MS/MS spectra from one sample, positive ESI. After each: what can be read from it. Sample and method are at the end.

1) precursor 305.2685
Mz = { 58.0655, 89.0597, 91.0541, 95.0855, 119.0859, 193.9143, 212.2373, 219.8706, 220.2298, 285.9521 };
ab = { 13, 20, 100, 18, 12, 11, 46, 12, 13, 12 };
No confident match or formula. RT 158 s.

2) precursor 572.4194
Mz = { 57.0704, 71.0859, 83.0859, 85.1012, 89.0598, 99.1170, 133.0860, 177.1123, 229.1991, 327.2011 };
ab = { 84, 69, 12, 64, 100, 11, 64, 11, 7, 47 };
Not annotated. RT 159 s.

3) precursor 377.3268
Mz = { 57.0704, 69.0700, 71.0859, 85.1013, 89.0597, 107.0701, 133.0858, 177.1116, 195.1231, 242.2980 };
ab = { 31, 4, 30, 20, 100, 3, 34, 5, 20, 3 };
[M+H]+ of C21H44O5; a weak lead is 2-[2-[2-(2-tridecoxyethoxy)ethoxy]ethoxy]ethanol, CCCCCCCCCCCCCOCCOCCOCCOCCO or something close to it. Likely class: Organooxygen compounds. Estimated probability 0.58. RT 165 s.
Chance of each structure for C21H44O5 [M+H]+: 2-[2-[2-(2-tridecoxyethoxy)ethoxy]ethoxy]ethanol, CCCCCCCCCCCCCOCCOCCOCCOCCO: 58%; none of these: 42%

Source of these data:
Acquired on: Q Exactive
Method: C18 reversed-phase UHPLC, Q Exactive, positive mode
Run type: blank
Project: SEED - Rat Cecum
Accession: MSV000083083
